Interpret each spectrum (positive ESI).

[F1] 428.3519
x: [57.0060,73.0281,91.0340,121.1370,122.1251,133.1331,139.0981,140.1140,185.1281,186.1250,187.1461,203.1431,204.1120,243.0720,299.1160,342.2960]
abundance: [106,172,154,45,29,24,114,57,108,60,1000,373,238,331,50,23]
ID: Composition C28H46NO2+; not identified further. This scan alone may not settle the call. Much of the strong signal is not assigned to this ion. Elutes at 1294 s.

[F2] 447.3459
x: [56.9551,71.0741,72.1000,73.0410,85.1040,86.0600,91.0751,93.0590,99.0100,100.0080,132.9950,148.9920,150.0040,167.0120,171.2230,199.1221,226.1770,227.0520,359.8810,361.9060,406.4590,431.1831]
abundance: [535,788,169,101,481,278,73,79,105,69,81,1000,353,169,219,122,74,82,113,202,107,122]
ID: No confident match or formula. Elutes at 1294 s.

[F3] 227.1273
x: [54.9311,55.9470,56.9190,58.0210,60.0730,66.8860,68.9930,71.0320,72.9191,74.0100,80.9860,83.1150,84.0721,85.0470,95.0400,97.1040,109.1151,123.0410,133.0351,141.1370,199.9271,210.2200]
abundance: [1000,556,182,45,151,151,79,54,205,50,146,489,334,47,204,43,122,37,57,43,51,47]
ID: Tentative composition C12H19O4+. This scan alone may not settle the call. Much of the strong signal is not assigned to this ion. Elutes at 1294 s.

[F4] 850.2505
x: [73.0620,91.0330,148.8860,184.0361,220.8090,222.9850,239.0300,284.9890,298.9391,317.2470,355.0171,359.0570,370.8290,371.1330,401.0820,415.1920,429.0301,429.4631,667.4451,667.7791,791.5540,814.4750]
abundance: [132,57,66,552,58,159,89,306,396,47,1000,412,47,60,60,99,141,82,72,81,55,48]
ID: Reads as siloxane background ion. This scan alone may not settle the call. Confidence 0.93. Elutes at 1295 s.

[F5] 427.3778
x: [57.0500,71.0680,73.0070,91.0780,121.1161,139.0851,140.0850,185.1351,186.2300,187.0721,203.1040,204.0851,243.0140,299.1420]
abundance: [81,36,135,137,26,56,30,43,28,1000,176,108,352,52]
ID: Composition C26H51O4+; not identified further. This scan alone may not settle the call. Much of the strong signal is not assigned to this ion. Elutes at 1295 s.

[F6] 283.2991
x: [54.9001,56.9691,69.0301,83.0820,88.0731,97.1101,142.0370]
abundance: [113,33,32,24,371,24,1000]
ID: Tentative composition C19H39O+. This scan alone may not settle the call. Much of the strong signal is not assigned to this ion. Elutes at 1295 s.

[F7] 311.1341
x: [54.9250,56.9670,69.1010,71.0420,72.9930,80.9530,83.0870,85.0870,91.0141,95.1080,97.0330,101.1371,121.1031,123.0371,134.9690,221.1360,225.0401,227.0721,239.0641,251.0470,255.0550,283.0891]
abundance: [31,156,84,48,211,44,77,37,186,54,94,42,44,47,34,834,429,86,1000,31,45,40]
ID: Reads as siloxane background ion. This scan alone may not settle the call. Confidence 0.93. Elutes at 1295 s.

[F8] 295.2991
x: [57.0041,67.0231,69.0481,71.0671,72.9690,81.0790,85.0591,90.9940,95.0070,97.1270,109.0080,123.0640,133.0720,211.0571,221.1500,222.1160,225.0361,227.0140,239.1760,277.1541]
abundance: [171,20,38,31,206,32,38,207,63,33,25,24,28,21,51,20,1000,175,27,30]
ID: Tentative composition C20H39O+. This scan alone may not settle the call. Much of the strong signal is not assigned to this ion. Elutes at 1295 s.

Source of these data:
Source: Homo sapiens
Instrument: Orbitrap Eclipse
Study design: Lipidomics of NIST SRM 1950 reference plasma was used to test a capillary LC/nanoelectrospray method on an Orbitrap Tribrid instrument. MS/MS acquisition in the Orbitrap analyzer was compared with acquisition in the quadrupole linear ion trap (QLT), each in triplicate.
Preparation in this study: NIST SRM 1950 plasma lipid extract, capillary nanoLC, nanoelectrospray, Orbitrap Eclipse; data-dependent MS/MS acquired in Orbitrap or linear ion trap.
Method: MS/MS in quadrupole linear ion trap
Material: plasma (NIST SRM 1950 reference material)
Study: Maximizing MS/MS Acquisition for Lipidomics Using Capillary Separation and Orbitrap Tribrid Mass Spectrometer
Keywords: lipidomics, nanoLC, tribrid instrument
